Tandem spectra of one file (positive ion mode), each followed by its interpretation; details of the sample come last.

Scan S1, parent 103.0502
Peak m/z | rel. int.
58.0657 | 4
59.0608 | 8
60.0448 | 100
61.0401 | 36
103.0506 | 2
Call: [M+H]+ of C3H6N2O2, probably Acetylurea, CC(=O)NC(N)=O. tR 405 s.
Ranked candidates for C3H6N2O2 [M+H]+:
Acetylurea, CC(=O)NC(N)=O: 0.80
something else: 0.20
Assigned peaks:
59.0608 = C2H7N2+ loss of CO2
60.0448 = C2H6NO+ loss of HNCO
103.0506 = C3H7N2O2+ precursor

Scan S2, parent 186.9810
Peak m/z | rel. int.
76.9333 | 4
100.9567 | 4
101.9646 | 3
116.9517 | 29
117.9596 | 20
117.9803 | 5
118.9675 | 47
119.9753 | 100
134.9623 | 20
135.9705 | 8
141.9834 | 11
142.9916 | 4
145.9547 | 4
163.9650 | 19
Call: Likely inorganic or metal-containing ion. tR 406 s.

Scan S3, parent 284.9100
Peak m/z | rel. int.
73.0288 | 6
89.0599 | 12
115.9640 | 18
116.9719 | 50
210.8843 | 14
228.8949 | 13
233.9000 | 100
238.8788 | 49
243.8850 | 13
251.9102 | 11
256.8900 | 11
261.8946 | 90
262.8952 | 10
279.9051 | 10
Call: Likely inorganic or metal-containing ion. tR 408 s.

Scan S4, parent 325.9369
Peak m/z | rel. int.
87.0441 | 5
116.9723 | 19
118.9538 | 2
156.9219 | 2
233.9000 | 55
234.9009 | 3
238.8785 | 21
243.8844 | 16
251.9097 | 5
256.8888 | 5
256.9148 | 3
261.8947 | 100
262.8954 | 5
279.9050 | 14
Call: Likely inorganic or metal-containing ion. tR 408 s.

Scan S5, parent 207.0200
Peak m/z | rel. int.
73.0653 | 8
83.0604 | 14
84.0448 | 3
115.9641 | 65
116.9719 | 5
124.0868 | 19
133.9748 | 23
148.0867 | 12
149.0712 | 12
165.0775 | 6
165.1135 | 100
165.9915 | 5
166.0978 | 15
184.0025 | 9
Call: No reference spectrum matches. No confident formula. tR 412 s.

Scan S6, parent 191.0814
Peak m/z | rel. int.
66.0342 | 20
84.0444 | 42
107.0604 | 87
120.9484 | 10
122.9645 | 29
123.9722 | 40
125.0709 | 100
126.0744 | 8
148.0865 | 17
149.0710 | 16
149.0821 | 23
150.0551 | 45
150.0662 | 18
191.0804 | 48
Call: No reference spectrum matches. Tentative formulas, best first: C10H11N2O2+ (46% of fragment height). If right, neutral C10H10N2O2, [M+H]+. If C10H11N2O2+: peaks explained: 150.0551 C8H8NO2+, 149.0710 C8H9N2O+, 125.0709 C6H9N2O+, 107.0604 C6H7N2+, 84.0444 C4H6NO+, 66.0342 C4H4N+. Neutral losses: C2H2O to 149.0710. tR 412 s.

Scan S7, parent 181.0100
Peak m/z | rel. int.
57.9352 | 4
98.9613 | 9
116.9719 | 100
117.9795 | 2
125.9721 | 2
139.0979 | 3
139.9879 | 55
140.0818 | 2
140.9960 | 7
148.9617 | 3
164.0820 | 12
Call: Likely inorganic or metal-containing ion. A better scan would help confirm this. tR 415 s.

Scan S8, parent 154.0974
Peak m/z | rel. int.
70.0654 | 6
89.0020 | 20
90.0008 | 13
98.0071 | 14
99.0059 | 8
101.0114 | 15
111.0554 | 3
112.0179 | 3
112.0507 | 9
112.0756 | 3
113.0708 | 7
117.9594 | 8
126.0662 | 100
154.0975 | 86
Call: Ion C7H12N3O+, likely [M+H]+ of C7H11N3O; structure open. tR 415 s.
Assigned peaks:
70.0654 = C4H8N+ loss of C3H4N2O
112.0507 = C4H6N3O+ loss of C3H6
113.0708 = C5H9N2O+ loss of C2H3N
126.0662 = C5H8N3O+ loss of C2H4
154.0975 = C7H12N3O+ precursor

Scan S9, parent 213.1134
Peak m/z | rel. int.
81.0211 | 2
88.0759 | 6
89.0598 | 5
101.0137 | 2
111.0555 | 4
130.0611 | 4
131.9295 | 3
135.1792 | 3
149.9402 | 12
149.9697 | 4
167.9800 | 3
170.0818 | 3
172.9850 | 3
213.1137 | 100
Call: Likely inorganic or metal-containing ion. A better scan would help confirm this. tR 416 s.

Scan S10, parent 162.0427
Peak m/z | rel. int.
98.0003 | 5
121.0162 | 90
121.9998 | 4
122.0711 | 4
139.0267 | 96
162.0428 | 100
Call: Composition C6H9KN3+; not identified further. Another ion of the same compound would help confirm this. tR 416 s.

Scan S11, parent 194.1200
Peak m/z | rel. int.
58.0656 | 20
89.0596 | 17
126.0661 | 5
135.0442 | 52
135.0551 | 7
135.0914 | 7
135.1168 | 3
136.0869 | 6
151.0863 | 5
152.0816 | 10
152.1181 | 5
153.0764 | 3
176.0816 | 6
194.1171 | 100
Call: Ion C11H16NO2+, likely [M+H]+ of C11H15NO2; structure open. tR 417 s.
Assigned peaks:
58.0656 = C3H8N+ loss of C8H8O2
135.0442 = C8H7O2+ loss of C3H9N
135.1168 = C10H15+ loss of CHNO2
194.1171 = C11H16NO2+ precursor

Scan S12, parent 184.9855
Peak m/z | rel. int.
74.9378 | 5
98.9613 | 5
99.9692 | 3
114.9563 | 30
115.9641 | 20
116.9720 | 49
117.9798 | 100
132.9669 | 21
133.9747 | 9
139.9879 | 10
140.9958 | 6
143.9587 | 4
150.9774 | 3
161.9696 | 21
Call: Likely inorganic or metal-containing ion. tR 417 s.

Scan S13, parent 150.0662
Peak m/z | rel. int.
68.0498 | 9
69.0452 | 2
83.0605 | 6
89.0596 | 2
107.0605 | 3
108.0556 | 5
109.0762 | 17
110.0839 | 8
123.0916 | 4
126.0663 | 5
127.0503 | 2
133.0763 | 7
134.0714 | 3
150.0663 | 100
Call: Ion formula probably C7H8N3O+. tR 418 s.

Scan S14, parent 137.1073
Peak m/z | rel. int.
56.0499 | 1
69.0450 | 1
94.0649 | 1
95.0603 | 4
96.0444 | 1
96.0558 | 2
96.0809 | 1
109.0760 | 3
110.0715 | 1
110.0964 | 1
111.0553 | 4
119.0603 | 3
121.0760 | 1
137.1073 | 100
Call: Composition C8H13N2+; not identified further. tR 418 s.
Assigned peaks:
56.0499 = C3H6N+ loss of C5H7N
69.0450 = C3H5N2+ loss of C5H8
94.0649 = C6H8N+ loss of C2H5N
95.0603 = C5H7N2+ loss of C3H6
96.0809 = C6H10N+ loss of C2H3N
109.0760 = C6H9N2+ loss of C2H4
110.0964 = C7H12N+ loss of HCN
121.0760 = C7H9N2+ loss of CH4
137.1073 = C8H13N2+ precursor

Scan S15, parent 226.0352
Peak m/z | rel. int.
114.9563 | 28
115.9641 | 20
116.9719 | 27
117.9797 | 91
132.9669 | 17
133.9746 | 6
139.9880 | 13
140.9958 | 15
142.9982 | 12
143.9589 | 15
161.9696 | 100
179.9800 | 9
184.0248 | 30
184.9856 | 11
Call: Likely inorganic or metal-containing ion. A better scan would help confirm this. tR 419 s.

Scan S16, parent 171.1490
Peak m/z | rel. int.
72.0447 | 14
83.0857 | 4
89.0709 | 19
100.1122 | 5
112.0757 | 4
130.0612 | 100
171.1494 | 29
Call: Ion C9H19N2O+, likely [M+H]+ of C9H18N2O; structure open. Much of the strong signal is not assigned to this ion. tR 420 s.

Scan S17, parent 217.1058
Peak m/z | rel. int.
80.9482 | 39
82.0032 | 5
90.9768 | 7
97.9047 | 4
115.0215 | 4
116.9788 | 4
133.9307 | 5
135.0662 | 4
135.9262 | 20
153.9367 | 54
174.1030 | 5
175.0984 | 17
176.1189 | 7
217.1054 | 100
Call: Likely inorganic or metal-containing ion. tR 420 s.

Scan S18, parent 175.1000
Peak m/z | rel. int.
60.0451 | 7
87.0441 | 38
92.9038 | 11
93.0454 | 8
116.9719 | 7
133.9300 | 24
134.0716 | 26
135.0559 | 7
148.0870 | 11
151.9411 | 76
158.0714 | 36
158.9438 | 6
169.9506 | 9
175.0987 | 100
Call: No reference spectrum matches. No confident formula. tR 420 s.

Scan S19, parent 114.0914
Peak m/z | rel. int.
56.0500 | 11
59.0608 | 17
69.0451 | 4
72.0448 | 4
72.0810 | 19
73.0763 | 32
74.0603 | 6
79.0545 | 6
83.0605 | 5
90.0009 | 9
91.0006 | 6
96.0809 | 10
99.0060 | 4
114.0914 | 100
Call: Ion C6H12NO+, likely [M+H]+ of C6H11NO; structure open. tR 421 s.

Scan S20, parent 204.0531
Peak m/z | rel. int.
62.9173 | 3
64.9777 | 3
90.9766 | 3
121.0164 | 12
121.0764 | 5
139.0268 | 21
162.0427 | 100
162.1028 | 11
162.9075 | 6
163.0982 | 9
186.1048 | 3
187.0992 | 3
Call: Ion C8H11KN3O+, likely [M+K]+ of C8H11N3O; structure open. Likely class: Organonitrogen compounds. Another ion of the same compound would help confirm this. tR 421 s.
Assigned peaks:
121.0164 = C4H6KN2+ loss of C4H5NO
121.0764 = C7H9N2+ loss of CH2KNO
139.0268 = C4H8KN2O+ loss of C4H3N
162.0427 = C6H9KN3+ loss of C2H2O

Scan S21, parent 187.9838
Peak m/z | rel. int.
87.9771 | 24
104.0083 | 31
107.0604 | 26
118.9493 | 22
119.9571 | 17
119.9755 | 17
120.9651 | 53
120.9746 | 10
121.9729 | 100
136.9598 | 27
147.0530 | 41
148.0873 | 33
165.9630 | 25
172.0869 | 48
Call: Likely inorganic or metal-containing ion. tR 422 s.

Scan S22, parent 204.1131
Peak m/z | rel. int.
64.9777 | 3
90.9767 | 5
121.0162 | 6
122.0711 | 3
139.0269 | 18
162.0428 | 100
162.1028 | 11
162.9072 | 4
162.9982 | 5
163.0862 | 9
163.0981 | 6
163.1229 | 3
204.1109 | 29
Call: Ion formula probably C11H14N3O+. This spectrum alone may not be enough to confirm it. Much of the strong signal is not assigned to this ion. tR 422 s.

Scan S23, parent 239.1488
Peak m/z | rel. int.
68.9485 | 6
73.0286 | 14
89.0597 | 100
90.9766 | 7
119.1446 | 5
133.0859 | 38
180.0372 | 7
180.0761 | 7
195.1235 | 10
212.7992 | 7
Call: [M+H]+ of C10H22O6, probably pentaethylene glycol, OCCOCCOCCOCCOCCO. Likely class: Organooxygen compounds. tR 423 s.
Ranked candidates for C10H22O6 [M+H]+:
pentaethylene glycol, OCCOCCOCCOCCOCCO: 0.85
something else: 0.15
Assigned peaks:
73.0286 = C3H5O2+ loss of C7H18O4
89.0597 = C4H9O2+ loss of C6H14O4
133.0859 = C6H13O3+ loss of C4H10O3
195.1235 = C8H19O5+ loss of C2H4O

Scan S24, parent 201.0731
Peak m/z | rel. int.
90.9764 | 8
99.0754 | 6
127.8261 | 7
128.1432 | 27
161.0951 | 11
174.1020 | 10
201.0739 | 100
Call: Ion formula probably C8H10N4NaO+. Another ion of the same compound would help confirm this. tR 424 s.

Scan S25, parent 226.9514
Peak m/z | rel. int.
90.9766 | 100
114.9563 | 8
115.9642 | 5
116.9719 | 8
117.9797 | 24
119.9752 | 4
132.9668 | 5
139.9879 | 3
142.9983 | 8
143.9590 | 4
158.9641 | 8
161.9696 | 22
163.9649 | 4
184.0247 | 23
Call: Likely inorganic or metal-containing ion. tR 427 s.

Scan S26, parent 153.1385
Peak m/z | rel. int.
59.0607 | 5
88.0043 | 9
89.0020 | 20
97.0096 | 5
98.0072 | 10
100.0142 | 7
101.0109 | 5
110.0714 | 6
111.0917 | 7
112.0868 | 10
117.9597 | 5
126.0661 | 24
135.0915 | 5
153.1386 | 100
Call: Ion formula probably C9H17N2+. A better scan would help confirm this. tR 427 s.

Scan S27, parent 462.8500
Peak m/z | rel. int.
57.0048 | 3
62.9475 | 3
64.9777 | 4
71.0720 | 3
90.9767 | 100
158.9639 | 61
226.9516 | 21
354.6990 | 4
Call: Reads as salt cluster ion (C4H8O10Cl2Na6K+). tR 430 s.

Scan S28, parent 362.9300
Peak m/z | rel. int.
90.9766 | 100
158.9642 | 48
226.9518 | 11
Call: Reads as salt cluster ion (C2H9O10SNa6+). tR 430 s.

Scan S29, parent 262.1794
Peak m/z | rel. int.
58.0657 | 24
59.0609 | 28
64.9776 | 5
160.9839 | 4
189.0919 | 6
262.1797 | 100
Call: Ion formula probably C16H24NO2+. A better scan would help confirm this. tR 432 s.

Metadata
Acquired on: Q Exactive
Preparation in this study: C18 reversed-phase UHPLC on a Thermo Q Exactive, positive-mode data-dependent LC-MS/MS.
Run type: standard
Material: standard mix
Method: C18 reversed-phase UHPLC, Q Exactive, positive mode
Title: EMP 500 Metabolomics
